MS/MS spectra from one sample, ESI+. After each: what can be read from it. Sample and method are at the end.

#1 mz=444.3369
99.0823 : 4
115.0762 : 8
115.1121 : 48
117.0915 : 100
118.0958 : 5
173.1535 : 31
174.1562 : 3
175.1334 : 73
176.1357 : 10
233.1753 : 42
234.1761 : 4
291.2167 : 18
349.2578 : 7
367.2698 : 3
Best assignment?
By mass alone: 117.0915 C6H13O2+, 115.1121 C7H15O+, 115.0762 C6H11O2+. No confident formula. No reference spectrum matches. RT 7.9 min.

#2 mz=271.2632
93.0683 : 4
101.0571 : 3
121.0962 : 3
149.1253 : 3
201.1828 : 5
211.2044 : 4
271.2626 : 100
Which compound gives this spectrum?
Ion C17H35O2+, likely [M+H]+ of C17H34O2; structure open. RT 7.9 min.

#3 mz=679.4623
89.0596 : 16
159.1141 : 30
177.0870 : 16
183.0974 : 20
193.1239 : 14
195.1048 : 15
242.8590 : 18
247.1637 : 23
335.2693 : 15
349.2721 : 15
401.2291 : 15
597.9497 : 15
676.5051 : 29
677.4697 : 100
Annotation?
By mass alone: 89.0596 C4H9O2+. Possible markers: 89.0596 (polyethylene glycol unit). No confident formula. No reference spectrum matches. RT 8.0 min.

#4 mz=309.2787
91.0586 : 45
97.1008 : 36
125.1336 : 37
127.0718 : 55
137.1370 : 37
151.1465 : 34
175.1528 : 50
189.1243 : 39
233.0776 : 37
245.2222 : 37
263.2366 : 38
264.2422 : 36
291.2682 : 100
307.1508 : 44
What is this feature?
Losses from the precursor: H2O to 291.2682, C2H6O to 263.2366. By mass alone: 97.1008 C7H13+. No confident formula. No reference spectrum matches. RT 8.0 min.

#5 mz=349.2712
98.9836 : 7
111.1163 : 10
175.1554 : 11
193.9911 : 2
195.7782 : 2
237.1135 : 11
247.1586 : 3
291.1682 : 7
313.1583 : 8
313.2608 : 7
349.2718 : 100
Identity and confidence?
Composition C20H38NaO3+; not identified further. Another ion of the same compound would help confirm this. RT 8.0 min.

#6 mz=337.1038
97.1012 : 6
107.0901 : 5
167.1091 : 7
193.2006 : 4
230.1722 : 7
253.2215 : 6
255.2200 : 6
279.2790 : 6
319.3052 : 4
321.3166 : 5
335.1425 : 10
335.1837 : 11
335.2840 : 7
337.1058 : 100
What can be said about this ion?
Best ion formula, uncertain: C18H18NaO5+. This scan alone may not settle the call. RT 8.1 min.

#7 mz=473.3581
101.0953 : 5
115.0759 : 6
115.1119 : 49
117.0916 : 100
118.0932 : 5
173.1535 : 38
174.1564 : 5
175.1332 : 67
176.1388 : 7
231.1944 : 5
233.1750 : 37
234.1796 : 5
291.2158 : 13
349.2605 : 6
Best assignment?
By mass alone: 117.0916 C6H13O2+, 115.1119 C7H15O+, 115.0759 C6H11O2+. No confident formula. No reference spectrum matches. RT 8.1 min.

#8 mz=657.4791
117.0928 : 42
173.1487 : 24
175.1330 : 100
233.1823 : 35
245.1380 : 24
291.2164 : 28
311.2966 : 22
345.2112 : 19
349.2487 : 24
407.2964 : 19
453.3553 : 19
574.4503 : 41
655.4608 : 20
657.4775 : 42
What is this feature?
Best ion formula, uncertain: C33H69O12+. The call may need more than this one scan. Much of the strong signal is not assigned to this ion. RT 8.2 min.

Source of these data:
Sample origin: Homo sapiens
Mass spectrometer: maXis
Preparation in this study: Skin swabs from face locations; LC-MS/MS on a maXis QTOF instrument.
Sample metadata: time: day 1, 0 hours after first use; material: facial skin swab; treatment: Colgate facial cleanser
Dataset: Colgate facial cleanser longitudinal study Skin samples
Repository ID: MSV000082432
